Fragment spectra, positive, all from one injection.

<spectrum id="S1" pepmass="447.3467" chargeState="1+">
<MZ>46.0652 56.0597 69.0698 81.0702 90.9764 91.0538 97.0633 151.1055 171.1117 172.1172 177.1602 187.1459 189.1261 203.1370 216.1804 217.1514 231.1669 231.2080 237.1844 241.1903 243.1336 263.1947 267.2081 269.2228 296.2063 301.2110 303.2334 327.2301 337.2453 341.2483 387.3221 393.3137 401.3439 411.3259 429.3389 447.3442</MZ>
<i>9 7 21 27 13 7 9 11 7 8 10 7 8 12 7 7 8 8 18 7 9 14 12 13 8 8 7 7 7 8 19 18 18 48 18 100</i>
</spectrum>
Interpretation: Composition C28H47O4+; not identified further. Retention time: 3373 s.

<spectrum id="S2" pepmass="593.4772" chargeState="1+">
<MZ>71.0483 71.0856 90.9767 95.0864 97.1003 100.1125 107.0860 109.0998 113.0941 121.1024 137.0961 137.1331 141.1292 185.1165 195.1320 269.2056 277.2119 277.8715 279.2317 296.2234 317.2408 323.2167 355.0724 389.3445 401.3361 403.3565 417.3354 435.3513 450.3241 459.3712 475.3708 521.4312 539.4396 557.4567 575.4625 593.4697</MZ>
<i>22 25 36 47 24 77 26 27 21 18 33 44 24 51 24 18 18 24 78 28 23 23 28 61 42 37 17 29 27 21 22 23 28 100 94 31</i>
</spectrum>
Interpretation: Best ion formula, uncertain: C36H65O6+. Retention time: 3390 s.

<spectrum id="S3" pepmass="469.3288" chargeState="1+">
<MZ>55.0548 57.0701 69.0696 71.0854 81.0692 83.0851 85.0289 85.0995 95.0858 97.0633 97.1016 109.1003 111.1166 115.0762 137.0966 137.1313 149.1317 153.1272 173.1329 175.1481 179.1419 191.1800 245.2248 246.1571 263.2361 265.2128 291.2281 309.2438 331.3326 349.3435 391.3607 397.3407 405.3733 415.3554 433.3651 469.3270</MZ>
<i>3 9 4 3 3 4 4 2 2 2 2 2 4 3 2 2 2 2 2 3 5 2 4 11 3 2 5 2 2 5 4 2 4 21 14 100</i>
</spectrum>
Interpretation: Composition C28H46NaO4+; not identified further. Another ion of the same compound would help confirm this. Confidence 0.94. Retention time: 3372 s.
Peak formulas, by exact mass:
- 469.3270 precursor
- 291.2281 C17H32NaO2+ (C11H14O2 lost)
- 265.2128 C15H30NaO2+
- 263.2361 C18H31O+
- 191.1800 C14H23+
- 179.1419 C12H19O+
- 175.1481 C13H19+
- 173.1329 C13H17+
- 153.1272 C10H17O+
- 149.1317 C11H17+
- 137.1313 C10H17+
- 137.0966 C9H13O+
- 111.1166 C8H15+
- 109.1003 C8H13+
- 97.1016 C7H13+
- 95.0858 C7H11+
- 85.0289 C4H5O2+
- 83.0851 C6H11+
- 81.0692 C6H9+
- 71.0854 C5H11+
- 69.0696 C5H9+
- 57.0701 C4H9+
- 55.0548 C4H7+

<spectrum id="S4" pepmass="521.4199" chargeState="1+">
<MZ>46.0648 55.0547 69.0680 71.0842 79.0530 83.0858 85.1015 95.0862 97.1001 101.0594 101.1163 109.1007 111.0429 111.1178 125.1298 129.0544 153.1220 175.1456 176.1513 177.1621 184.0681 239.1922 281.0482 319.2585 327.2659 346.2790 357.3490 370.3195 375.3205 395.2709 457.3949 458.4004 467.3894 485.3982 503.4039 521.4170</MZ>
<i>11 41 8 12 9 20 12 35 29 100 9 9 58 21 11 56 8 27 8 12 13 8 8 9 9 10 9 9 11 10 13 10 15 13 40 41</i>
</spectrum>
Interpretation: Best ion formula, uncertain: C32H57O5+. Confidence 0.79. Retention time: 3376 s.
Peak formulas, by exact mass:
- 521.4170 precursor
- 485.3982 C32H53O3+ (2 H2O lost)
- 467.3894 C32H51O2+ (3 H2O lost)
- 357.3490 C26H45+ (C6H12O5 lost)
- 129.0544 C6H9O3+
- 111.0429 C6H7O2+
- 109.1007 C8H13+
- 101.0594 C5H9O2+
- 97.1001 C7H13+
- 95.0862 C7H11+
- 85.1015 C6H13+
- 83.0858 C6H11+
- 55.0547 C4H7+

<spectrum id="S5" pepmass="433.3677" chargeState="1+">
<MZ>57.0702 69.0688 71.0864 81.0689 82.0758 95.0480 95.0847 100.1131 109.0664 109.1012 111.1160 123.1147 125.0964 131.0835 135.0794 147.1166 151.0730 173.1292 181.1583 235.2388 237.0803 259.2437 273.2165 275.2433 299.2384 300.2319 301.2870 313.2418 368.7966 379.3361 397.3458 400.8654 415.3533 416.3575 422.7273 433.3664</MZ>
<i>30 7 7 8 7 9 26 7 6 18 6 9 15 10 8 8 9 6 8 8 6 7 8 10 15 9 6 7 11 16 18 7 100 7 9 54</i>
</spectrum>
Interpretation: Best ion formula, uncertain: C28H49O3+. Retention time: 3363 s.

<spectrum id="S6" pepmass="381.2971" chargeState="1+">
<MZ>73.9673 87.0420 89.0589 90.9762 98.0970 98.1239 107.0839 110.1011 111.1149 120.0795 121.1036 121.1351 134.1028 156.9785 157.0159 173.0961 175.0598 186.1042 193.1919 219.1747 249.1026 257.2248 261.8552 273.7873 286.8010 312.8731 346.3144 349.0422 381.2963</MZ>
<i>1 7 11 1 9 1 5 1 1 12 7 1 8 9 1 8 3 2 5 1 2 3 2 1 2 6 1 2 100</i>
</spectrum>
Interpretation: By mass alone: 98.0970 C6H12N+, 89.0589 C4H9O2+. Possible markers: 89.0589 (polyethylene glycol unit). Retention time: 3382 s.

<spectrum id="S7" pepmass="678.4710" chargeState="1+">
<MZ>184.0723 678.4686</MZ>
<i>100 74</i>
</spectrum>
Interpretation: Best ion formula, uncertain: C35H69NO9P+. Likely class: Glycerophospholipids. Confidence 0.88. Retention time: 3375 s.
Peak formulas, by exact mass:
- 678.4686 precursor
- 184.0723 C5H15NO4P+

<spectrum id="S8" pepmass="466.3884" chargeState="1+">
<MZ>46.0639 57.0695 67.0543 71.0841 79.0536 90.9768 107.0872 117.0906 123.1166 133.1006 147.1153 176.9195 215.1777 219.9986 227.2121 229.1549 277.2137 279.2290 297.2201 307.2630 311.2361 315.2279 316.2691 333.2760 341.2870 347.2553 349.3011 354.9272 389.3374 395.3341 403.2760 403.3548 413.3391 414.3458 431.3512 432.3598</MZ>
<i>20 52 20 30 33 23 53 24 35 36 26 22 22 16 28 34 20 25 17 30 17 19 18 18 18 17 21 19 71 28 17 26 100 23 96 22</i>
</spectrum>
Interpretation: Best ion formula, uncertain: C28H52NO4+. Retention time: 3389 s.

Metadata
Organism: Homo sapiens
MS platform: 6545 Q-TOF LC/MS
Study: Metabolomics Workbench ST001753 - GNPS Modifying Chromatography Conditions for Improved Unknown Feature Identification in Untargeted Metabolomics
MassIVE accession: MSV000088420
